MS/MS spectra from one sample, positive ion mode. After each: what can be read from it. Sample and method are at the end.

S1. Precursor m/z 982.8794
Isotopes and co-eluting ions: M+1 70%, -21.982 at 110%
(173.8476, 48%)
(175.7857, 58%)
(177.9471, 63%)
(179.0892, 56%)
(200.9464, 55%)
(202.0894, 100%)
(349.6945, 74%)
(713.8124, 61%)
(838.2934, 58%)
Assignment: Ion formula probably C63H116NO6+. Some main peaks are unassigned, so the spectrum may be mixed. RT = 893 s Energy setting: 23.

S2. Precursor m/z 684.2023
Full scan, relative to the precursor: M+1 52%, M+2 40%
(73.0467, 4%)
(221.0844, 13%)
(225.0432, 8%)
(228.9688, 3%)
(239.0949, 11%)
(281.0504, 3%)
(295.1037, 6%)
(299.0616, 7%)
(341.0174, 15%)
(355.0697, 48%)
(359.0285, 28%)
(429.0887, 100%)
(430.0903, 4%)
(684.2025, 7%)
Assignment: Likely siloxane background ion. Estimated probability 0.95. RT = 894 s Energy setting: 23.

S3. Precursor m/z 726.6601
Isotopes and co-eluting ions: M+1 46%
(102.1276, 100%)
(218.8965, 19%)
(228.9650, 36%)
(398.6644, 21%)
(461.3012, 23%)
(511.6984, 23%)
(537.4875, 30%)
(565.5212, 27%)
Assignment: Ion formula probably C44H88NO6+. RT = 894 s Energy setting: 23.

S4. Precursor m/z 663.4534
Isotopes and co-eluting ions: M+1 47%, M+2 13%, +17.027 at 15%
(380.3524, 10%)
(381.3555, 7%)
(495.2657, 24%) [C30H40O4P+ (C12H24 lost)]
(551.3278, 77%) [C34H48O4P+ (C8H16 lost)]
(607.3903, 100%) [C38H56O4P+ (C4H8 lost)]
(608.3948, 4%)
(663.4524, 39%) [C42H64O4P+ (precursor)]
Assignment: Likely Tris(2,4-di-tert-butylphenyl)phosphate, CC(C)(C)c1ccc(OP(=O)(Oc2ccc(C(C)(C)C)cc2C(C)(C)C)Oc2ccc(C(C)(C)C)cc2C(C)(C)C)c(C(C)(C)C)c1 (C42H63O4P, [M+H]+). Class: Organic phosphoric acids and derivatives. Estimated probability 0.78. RT = 894 s Energy setting: 23.
Ranked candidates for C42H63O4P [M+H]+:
- 78% Tris(2,4-di-tert-butylphenyl)phosphate, CC(C)(C)c1ccc(OP(=O)(Oc2ccc(C(C)(C)C)cc2C(C)(C)C)Oc2ccc(C(C)(C)C)cc2C(C)(C)C)c(C(C)(C)C)c1
- 22% other

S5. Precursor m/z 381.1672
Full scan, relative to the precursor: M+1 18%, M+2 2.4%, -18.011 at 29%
(68.0364, 1%)
(202.0779, 3%) [C16H10+•]
(203.0814, 1%)
(381.1674, 100%) [C21H26NaO5+ (precursor)]
Assignment: Ion formula probably C21H26NaO5+. Another ion of the same compound would help confirm this. Estimated probability 0.80. RT = 894 s Energy setting: 23.

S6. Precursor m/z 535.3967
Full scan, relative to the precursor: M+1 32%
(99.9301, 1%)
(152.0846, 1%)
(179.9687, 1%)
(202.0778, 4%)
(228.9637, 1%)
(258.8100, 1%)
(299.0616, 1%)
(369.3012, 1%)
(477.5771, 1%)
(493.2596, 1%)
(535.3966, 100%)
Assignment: Ion formula probably C30H56NaO6+. Another ion of the same compound would help confirm this. RT = 894 s Energy setting: 23.

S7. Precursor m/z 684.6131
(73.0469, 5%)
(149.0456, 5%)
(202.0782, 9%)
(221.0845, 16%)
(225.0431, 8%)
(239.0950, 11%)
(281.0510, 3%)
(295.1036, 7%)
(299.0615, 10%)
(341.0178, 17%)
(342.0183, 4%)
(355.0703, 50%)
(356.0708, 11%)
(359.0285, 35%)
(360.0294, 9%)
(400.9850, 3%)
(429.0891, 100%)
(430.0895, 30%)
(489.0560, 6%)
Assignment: Likely siloxane background ion. Estimated probability 0.95. The spectrum may be mixed. RT = 895 s Energy setting: 23.

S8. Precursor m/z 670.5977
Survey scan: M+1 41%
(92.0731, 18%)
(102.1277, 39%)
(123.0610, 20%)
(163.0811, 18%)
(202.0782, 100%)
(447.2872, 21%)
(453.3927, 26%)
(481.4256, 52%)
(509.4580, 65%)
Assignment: Ion formula C40H80NO6+; adduct and structure open. RT = 895 s Energy setting: 23.

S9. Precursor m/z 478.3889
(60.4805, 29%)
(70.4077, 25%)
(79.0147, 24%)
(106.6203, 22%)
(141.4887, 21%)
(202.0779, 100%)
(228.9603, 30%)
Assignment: Ion formula probably C29H52NO4+. Some main peaks are unassigned, so the spectrum may be mixed. The spectrum may be mixed. RT = 895 s Energy setting: 23.

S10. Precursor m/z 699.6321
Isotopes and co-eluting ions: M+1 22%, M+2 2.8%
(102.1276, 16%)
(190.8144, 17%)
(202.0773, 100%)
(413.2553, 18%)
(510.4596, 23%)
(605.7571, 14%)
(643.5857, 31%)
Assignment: Ion formula C42H84NO6+; adduct and structure open. What was isolated is the M+1 isotope of that ion. RT = 895 s Energy setting: 23.

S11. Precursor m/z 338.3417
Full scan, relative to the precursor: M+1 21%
(60.9103, 1%)
(71.0857, 1%) [C5H11+]
(83.0854, 2%) [C6H11+]
(97.1012, 2%) [C7H13+]
(109.1009, 1%) [C8H13+]
(128.1068, 1%) [C7H14NO+]
(129.8425, 1%)
(202.0772, 6%)
(228.9632, 3%)
(252.1121, 1%)
(256.2646, 2%)
(303.3046, 5%) [C22H39+ (H2O + NH3 lost)]
(321.3156, 9%) [C22H41O+ (NH3 lost)]
(338.3419, 100%) [C22H44NO+ (precursor)]
Assignment: A weak lead: FA 22:1 amide, C22H43NO, [M+H]+. Estimated probability 0.53. RT = 895 s Energy setting: 23.

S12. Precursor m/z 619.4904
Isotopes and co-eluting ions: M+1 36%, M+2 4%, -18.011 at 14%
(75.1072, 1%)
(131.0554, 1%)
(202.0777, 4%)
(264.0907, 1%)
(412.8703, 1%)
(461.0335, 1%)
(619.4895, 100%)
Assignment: Ion formula probably C36H68NaO6+. Another ion of the same compound would help confirm this. RT = 896 s Energy setting: 23.

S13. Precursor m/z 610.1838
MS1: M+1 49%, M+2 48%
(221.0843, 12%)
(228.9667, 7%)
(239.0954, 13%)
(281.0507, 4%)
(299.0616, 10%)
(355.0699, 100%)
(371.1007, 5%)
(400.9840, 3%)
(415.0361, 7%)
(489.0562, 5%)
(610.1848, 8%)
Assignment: Likely siloxane background ion. Estimated probability 0.95. RT = 897 s Energy setting: 23.

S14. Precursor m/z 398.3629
(57.0699, 28%) [C4H9+]
(71.0855, 11%) [C5H11+]
(81.0699, 31%) [C6H9+]
(82.0734, 6%)
(95.0856, 10%) [C7H11+]
(96.0890, 7%)
(98.0965, 8%) [C6H12N+]
(99.0804, 7%) [C6H11O+]
(99.9695, 5%)
(109.1011, 5%) [C8H13+]
(116.1070, 56%) [C6H14NO+]
(127.1118, 41%) [C8H15O+]
(128.1152, 22%)
(134.1174, 71%) [C6H16NO2+]
(151.1161, 5%)
(155.1432, 30%) [C10H19O+]
(156.1464, 22%)
(234.1017, 5%)
(323.2948, 13%) [C21H39O2+ (C3H9NO lost)]
(333.9116, 5%)
(348.2024, 7%)
(380.3524, 70%) [C24H46NO2+ (H2O lost)]
(398.3635, 100%) [C24H48NO3+ (precursor)]
Assignment: A weak lead: FA 18:1 amide of diisopropanolamine, C24H47NO3, [M+H]+. Estimated probability 0.56. The spectrum may be mixed. RT = 898 s Energy setting: 23.

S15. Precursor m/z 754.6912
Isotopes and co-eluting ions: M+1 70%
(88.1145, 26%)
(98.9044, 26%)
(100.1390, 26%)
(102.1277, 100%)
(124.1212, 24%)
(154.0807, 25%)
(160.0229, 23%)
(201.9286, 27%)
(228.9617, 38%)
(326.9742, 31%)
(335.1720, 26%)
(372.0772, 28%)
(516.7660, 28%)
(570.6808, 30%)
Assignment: Ion formula probably C46H92NO6+. Some main peaks are unassigned, so the spectrum may be mixed. RT = 899 s Energy setting: 23.

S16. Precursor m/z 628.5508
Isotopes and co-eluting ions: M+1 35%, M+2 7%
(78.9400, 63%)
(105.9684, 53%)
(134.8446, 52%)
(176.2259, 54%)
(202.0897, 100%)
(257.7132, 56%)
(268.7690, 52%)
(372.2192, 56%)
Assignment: Likely inorganic or metal-containing ion. Estimated probability 0.65. RT = 900 s Energy setting: 23.

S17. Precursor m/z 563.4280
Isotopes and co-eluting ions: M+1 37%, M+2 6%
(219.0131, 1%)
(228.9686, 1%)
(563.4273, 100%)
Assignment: Ion formula probably C32H60NaO6+. This scan alone may not settle the call. RT = 900 s Energy setting: 23.

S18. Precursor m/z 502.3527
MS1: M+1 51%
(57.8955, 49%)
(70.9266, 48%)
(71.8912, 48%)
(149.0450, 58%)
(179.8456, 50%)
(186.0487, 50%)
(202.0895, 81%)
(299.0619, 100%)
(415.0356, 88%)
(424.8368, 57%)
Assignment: Likely siloxane background ion. This scan alone may not settle the call. Estimated probability 0.93. RT = 903 s Energy setting: 23.

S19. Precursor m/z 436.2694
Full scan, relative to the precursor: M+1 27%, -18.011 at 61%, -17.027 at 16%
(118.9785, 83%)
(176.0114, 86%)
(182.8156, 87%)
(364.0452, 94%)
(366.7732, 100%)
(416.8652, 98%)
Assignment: Ion formula probably C24H38NO6+. This scan alone may not settle the call. Some main peaks are unassigned, so the spectrum may be mixed. RT = 903 s Energy setting: 23.

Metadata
Organism: Homo sapiens
MS platform: Thermo Orbitrap Exploris 240
Preparation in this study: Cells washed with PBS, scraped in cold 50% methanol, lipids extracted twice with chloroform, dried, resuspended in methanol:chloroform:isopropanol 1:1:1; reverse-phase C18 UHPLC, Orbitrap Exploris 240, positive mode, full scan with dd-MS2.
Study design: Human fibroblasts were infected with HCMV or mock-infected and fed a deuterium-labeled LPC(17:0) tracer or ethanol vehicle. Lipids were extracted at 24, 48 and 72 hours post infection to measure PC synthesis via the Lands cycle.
Material: cultured fibroblast cells
Treatment: HCMV infection (TB40/E-GFP)
Time: 72 hours post infection
Strain: HFF-hTERT fibroblasts
Title: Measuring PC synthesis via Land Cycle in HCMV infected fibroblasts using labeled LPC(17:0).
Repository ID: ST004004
